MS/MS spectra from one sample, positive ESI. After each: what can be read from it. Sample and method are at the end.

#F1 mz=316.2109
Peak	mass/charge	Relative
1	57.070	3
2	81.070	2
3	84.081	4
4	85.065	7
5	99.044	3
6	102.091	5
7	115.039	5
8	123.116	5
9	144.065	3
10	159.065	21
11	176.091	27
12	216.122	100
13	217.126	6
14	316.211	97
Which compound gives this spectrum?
Tentatively COC(=O)CCC(=O)OCCN1C(C)(C)CC(O)CC1(C)C (C16H29NO5, [M+H]+). Confidence 0.66. tR 86 s.
Peaks:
  85.065: C5H9O+
  102.091: C5H12NO+
  115.039: C5H7O3+
  159.065: C7H11O4+
  176.091: C7H14NO4+
  216.122: C10H18NO4+
  316.211: C16H30NO5+ (precursor)
Possible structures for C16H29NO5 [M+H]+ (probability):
  COC(=O)CCC(=O)OCCN1C(C)(C)CC(O)CC1(C)C 0.66
  C=C(CC(=O)OC)OOCCN1C(C)(C)CC(O)CC1(C)C 0.06
  COC(=O)CCC(=O)OCCN1C(C)(C)CCC(O)C1(C)C 0.03
  not listed 0.25

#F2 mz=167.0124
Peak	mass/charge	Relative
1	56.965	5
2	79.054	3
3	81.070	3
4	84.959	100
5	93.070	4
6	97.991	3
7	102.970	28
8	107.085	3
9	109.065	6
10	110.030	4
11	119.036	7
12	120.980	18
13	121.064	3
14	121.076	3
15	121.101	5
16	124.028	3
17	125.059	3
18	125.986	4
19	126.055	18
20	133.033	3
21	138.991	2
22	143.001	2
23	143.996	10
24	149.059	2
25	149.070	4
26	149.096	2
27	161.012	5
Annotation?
Reads as calcium adduct ion (CaC5H7N2O2+). Confidence 0.89. tR 87 s.

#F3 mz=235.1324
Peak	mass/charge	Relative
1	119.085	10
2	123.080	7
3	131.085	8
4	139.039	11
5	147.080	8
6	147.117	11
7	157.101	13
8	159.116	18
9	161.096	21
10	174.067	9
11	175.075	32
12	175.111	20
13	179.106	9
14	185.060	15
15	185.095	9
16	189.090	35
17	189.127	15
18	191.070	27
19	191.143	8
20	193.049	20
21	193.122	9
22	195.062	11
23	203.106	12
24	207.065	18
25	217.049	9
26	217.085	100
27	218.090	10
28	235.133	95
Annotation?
Ion formula C14H19O3+; adduct and structure open. Class: Pyrans. Confidence 0.99. tR 87 s.
Peaks:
  119.085: C9H11+
  123.080: C8H11O+
  131.085: C10H11+
  139.039: C7H7O3+ (loss of C7H12)
  147.080: C10H11O+ (loss of C4H8O2)
  147.117: C11H15+ (loss of C3H4O3)
  157.101: C12H13+ (loss of C2H6O3)
  159.116: C12H15+ (loss of C2H4O3)
  161.096: C11H13O+ (loss of C3H6O2)
  175.075: C11H11O2+ (loss of C3H8O)
  175.111: C12H15O+ (loss of C2H4O2)
  179.106: C11H15O2+ (loss of C3H4O)
  185.095: C13H13O+ (loss of CH6O2)
  189.090: C12H13O2+ (loss of C2H6O)
  189.127: C13H17O+ (loss of CH2O2)
  191.070: C11H11O3+ (loss of C3H8)
  191.143: C13H19O+ (loss of CO2)
  193.122: C12H17O2+ (loss of C2H2O)
  203.106: C13H15O2+ (loss of CH4O)
  235.133: C14H19O3+ (precursor)
Possible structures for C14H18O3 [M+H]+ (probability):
  Phomenin B, CC=C(C)C=C(C)c1cc(OC)c(C)c(=O)o1 0.11
  CC=C(C)C=C(C)c1oc(=O)cc(OC)c1C 0.07
  not listed 0.82

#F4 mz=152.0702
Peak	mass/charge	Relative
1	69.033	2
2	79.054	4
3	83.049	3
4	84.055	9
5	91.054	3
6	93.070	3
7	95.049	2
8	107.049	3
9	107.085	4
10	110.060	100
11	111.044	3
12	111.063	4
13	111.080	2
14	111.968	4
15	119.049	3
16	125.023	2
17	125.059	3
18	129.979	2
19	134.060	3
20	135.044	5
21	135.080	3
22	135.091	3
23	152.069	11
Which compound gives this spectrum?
Tentatively Acetaminophen, CC(=O)Nc1ccc(O)cc1 (C8H9NO2, [M+H]+). Confidence 0.51. tR 89 s.
Peaks:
  110.060: C6H8NO+ (loss of C2H2O)
  135.044: C8H7O2+ (loss of NH3)
  152.069: C8H10NO2+ (precursor)
Possible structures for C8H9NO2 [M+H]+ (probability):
  Acetaminophen, CC(=O)Nc1ccc(O)cc1 0.51
  3-Acetamidophenol, CC(=O)Nc1cccc(O)c1 0.13
  N-(6-oxocyclohexa-1,4-dien-1-yl)acetamide, CC(=O)NC1=CCC=CC1=O 0.03
  not listed 0.33

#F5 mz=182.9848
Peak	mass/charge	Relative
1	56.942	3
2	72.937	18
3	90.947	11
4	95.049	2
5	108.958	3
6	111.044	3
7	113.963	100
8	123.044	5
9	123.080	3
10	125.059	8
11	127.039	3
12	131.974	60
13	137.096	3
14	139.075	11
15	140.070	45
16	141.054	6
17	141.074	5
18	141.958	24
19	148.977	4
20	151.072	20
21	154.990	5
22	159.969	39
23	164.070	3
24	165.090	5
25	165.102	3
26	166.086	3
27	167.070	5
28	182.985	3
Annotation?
Reads as iron adduct ion (FeC5H7N2O2+). This scan alone may not settle the call. Confidence 0.92. tR 90 s.

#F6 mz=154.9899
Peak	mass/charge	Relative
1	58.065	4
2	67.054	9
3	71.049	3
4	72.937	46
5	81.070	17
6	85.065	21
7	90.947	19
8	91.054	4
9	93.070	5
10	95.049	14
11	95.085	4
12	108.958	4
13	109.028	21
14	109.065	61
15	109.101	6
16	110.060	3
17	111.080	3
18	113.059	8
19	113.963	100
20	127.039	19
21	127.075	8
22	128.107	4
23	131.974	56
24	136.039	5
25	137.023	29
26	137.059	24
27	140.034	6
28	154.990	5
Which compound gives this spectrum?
Reads as iron adduct ion (FeC4H7N2O+). Confidence 0.93. tR 90 s.

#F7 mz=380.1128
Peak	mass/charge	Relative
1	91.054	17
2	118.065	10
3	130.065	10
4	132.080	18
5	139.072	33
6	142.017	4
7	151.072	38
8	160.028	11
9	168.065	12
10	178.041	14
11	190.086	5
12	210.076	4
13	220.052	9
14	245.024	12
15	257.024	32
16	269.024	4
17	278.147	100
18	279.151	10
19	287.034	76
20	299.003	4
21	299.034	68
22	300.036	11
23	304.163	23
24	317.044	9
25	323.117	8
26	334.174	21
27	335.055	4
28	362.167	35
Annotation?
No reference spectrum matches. No confident formula. Fragments with one fitting formula: 168.065 C8H10NO3+, 132.080 C9H10N+, 130.065 C9H8N+, 118.065 C8H8N+, 91.054 C7H7+. Possible markers: 91.054 (benzyl or tropylium). tR 91 s.

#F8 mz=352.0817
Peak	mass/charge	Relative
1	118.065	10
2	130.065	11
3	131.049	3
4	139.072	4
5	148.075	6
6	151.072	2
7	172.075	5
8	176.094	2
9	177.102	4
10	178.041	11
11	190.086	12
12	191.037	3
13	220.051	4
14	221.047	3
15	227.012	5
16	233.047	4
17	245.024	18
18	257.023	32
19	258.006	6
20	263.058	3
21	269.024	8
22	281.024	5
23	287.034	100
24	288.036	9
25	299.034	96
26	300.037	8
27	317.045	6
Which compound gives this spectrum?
Tentatively CC(=O)Nc1ccc(C(O)C(CO)NC(=O)C(Cl)Cl)cc1 (C13H16Cl2N2O4, [M+NH4]+). Confidence 0.67. tR 91 s.
Peaks:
  118.065: C8H8N+
  130.065: C9H8N+
  148.075: C9H10NO+
  172.075: C11H10NO+
  177.102: C10H13N2O+
  178.041: C10H9ClN+
  190.086: C11H12NO2+
  220.051: C12H11ClNO+
  245.024: C10H11Cl2N2O+
  257.023: C11H11Cl2N2O+ (loss of C2H9NO3)
  269.024: C12H11Cl2N2O+ (loss of CH9NO3)
  281.024: C13H11Cl2N2O+ (loss of H9NO3)
  287.034: C12H13Cl2N2O2+ (loss of CH7NO2)
  299.034: C13H13Cl2N2O2+ (loss of 2 H2O + NH3)
  317.045: C13H15Cl2N2O3+ (loss of H2O + NH3)
Possible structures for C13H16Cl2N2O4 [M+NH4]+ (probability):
  CC(=O)Nc1ccc(C(O)C(CO)NC(=O)C(Cl)Cl)cc1 0.67
  CC(=O)Nc1cccc(C(O)C(CO)NC(=O)C(Cl)Cl)c1 (in silico) 0.03
  not listed 0.30

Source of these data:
Organism or sample type: Alternaria
MS platform: Q Exactive
Sample: method: C18 reverse phase, positive ESI, Q Exactive; extract: ethyl acetate; material: fungal culture extract; time: 3 weeks
Title: Chemical and Genetic Fungal Diversity
Keywords: LCMS, ALTERNARIA
